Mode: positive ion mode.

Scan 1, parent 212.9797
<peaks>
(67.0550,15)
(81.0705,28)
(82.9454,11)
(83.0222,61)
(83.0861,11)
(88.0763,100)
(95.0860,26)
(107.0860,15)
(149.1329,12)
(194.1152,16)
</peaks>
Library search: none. No confident formula. Eluted at 264 s.

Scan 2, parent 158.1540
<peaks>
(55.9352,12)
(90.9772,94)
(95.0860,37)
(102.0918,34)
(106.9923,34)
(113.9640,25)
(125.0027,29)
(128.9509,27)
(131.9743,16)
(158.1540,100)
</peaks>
The ion is C9H20NO+. This scan alone may not settle the call. Some main peaks are unassigned, so the spectrum may be mixed. Eluted at 265 s.

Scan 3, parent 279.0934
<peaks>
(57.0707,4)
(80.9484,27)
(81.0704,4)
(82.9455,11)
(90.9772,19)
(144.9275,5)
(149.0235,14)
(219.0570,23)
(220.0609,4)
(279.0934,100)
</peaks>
The ion is C18H16OP+. Eluted at 267 s.

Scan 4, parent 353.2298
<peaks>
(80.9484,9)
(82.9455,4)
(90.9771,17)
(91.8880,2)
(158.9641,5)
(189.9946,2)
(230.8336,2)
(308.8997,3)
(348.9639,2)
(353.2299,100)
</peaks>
Best ion formula, uncertain: C18H34NaO5+. This ion alone may not settle the call. Eluted at 267 s.

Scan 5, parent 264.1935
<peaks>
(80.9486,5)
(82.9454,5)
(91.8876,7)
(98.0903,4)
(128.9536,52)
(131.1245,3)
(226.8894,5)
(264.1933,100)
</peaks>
The ion is C14H27NNaO2+. This ion alone may not settle the call. Eluted at 267 s.

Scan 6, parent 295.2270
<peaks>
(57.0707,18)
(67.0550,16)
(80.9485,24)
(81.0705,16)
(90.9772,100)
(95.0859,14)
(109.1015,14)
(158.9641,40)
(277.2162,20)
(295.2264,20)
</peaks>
C18H31O3+; most likely C18H30O3 as [M+H]+. No structure assigned. Eluted at 267 s.

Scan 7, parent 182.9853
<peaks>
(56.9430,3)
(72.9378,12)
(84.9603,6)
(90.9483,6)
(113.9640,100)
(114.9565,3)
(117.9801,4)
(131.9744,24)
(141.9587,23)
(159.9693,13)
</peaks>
Reads as inorganic or metal-containing ion. (p = 0.80). Eluted at 268 s.

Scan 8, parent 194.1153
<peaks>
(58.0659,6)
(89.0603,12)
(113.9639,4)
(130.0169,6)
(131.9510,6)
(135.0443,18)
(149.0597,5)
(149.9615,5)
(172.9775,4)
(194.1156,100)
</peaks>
Reads as inorganic or metal-containing ion. This scan alone may not settle the call. (p = 0.75). Eluted at 269 s.

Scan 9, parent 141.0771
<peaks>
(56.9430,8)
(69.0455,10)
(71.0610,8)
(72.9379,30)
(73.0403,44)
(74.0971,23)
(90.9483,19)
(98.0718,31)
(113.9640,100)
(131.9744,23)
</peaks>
Best ion formula, uncertain: C5H9N4O+. Some main peaks are unassigned, so the spectrum may be mixed. Eluted at 271 s.

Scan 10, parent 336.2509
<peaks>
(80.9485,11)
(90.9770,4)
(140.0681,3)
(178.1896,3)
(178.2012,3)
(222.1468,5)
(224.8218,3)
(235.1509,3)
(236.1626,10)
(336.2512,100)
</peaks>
Best ion formula, uncertain: C18H35NNaO3+. This scan alone may not settle the call. Eluted at 273 s.

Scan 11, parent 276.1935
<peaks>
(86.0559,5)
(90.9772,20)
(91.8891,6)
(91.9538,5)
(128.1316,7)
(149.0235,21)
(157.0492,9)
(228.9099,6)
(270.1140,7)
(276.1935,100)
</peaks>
The ion is C15H27NNaO2+. This ion alone may not settle the call. Eluted at 273 s.

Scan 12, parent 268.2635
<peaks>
(55.0551,16) = C4H7+
(57.0707,13) = C4H9+
(60.0452,21) = C2H6NO+
(69.0706,42) = C5H9+
(83.0861,35) = C6H11+
(90.9772,17)
(97.1017,22) = C7H13+
(111.1172,9) = C8H15+
(226.2528,33) = C15H32N+ (C2H2O lost)
(268.2635,100) = C17H34NO+ (precursor)
</peaks>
Best ion formula, uncertain: C17H34NO+. (p = 0.88). Eluted at 274 s.

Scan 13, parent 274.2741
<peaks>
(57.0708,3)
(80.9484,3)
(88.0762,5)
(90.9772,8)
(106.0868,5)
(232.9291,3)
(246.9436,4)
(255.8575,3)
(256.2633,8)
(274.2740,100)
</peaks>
The ion is C16H36NO2+. Eluted at 275 s.

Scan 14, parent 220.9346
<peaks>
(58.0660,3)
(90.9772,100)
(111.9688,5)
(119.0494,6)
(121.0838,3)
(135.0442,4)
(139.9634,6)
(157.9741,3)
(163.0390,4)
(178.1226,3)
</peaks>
Reads as inorganic or metal-containing ion. (p = 0.80). Eluted at 276 s.

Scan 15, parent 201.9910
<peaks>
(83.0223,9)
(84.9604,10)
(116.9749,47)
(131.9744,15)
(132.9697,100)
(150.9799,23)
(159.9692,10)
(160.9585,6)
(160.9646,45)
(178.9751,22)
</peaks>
Reads as inorganic or metal-containing ion. (p = 0.80). Eluted at 277 s.

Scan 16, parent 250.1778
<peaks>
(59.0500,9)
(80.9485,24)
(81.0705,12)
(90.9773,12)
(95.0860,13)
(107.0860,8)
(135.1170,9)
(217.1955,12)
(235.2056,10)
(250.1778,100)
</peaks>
The ion is C13H25NNaO2+. This ion alone may not settle the call. Eluted at 279 s.

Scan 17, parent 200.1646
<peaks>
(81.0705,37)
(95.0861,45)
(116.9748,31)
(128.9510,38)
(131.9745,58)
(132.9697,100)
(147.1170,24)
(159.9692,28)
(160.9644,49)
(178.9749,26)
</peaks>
Best ion formula, uncertain: C11H22NO2+. Some main peaks are unassigned, so the spectrum may be mixed. Eluted at 280 s.

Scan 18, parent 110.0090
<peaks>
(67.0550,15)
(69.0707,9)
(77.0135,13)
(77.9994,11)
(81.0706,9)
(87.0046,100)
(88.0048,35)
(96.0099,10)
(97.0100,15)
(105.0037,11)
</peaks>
Probably not a sample metabolite as such: magnesium adduct ion, MgC3H4NO2+. (p = 0.94). Eluted at 280 s.

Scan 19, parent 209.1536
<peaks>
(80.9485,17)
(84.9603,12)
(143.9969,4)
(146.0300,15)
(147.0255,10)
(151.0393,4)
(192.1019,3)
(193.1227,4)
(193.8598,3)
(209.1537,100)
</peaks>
The ion is C13H21O2+. This scan alone may not settle the call. Eluted at 281 s.

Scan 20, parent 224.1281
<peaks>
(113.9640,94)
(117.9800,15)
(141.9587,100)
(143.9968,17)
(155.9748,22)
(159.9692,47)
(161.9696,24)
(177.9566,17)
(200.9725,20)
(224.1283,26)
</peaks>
Best ion formula, uncertain: C12H18NO3+. The call may need more than this one scan. Some main peaks are unassigned, so the spectrum may be mixed. Eluted at 283 s.

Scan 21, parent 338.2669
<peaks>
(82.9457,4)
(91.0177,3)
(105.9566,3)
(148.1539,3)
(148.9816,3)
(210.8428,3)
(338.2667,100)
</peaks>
The ion is C18H37NNaO3+. This ion alone may not settle the call. Eluted at 284 s.

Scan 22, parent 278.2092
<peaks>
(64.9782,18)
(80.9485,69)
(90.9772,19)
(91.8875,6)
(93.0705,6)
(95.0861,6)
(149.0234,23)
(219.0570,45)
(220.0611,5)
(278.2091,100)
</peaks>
The ion is C15H29NNaO2+. This ion alone may not settle the call. Some main peaks are unassigned, so the spectrum may be mixed. Eluted at 284 s.

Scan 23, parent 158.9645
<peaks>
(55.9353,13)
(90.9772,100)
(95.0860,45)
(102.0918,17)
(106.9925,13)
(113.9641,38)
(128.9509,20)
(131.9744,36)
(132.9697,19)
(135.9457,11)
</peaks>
Reads as inorganic or metal-containing ion. (p = 0.80). Eluted at 284 s.

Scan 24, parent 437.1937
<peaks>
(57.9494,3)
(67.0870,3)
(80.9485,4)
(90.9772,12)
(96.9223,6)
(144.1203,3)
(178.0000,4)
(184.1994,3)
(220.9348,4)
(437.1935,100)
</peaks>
Best ion formula, uncertain: C24H30NaO6+. This scan alone may not settle the call. Eluted at 287 s.

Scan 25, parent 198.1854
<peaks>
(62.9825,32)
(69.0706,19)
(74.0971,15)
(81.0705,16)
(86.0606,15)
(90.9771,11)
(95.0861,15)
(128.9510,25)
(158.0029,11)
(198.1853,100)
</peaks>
Reads as inorganic or metal-containing ion. This scan alone may not settle the call. (p = 0.78). Eluted at 288 s.

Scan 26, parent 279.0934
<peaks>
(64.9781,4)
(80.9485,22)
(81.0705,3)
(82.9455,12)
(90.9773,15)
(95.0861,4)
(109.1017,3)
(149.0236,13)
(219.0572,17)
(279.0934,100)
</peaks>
The ion is C18H16OP+. Eluted at 290 s.

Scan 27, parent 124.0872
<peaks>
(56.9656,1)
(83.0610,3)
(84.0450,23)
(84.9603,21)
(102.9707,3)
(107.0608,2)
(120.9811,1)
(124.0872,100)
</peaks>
Best ion formula, uncertain: C6H10N3+. This scan alone may not settle the call. Eluted at 290 s.

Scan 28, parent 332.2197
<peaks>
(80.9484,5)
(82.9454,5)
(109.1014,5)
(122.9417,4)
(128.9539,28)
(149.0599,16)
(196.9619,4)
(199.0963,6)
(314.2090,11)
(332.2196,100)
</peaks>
Best ion formula, uncertain: C18H31NNaO3+. This scan alone may not settle the call. Eluted at 292 s.

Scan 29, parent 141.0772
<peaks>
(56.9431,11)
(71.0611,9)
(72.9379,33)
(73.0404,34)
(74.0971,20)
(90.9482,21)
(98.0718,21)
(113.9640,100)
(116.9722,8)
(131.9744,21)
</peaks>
Best ion formula, uncertain: C5H9N4O+. Some main peaks are unassigned, so the spectrum may be mixed. Eluted at 293 s.

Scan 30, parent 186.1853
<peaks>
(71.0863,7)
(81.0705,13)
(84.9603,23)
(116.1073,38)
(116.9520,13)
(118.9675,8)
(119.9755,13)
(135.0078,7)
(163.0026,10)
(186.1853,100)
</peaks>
[M+H]+ of C11H23NO; a weak lead is N-pentylhexanamide, CCCCCNC(=O)CCCCC or something close to it. Eluted at 295 s.

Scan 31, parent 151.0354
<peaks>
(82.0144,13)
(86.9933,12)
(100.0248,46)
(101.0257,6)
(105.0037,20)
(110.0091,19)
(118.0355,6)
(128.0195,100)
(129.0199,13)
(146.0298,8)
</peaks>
Probably not a sample metabolite as such: magnesium adduct ion, MgC5H7N2O2+. (p = 0.79). Eluted at 297 s.

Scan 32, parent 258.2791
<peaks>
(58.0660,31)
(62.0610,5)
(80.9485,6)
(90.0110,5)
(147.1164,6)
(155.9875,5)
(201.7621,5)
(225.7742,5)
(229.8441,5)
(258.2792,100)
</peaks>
Best ion formula, uncertain: C16H36NO+. Eluted at 297 s.

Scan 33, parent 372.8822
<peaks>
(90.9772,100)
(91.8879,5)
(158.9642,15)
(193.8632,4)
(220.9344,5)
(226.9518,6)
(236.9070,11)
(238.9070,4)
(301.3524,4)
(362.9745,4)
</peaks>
Reads as inorganic or metal-containing ion. (p = 0.80). Eluted at 298 s.

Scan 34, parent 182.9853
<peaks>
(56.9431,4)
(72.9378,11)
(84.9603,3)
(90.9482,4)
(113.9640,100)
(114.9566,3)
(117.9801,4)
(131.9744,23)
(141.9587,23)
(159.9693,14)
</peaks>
Reads as inorganic or metal-containing ion. (p = 0.80). Eluted at 299 s.

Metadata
Acquired on: Q Exactive
Study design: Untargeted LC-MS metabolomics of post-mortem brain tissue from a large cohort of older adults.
Run type: blank
Project: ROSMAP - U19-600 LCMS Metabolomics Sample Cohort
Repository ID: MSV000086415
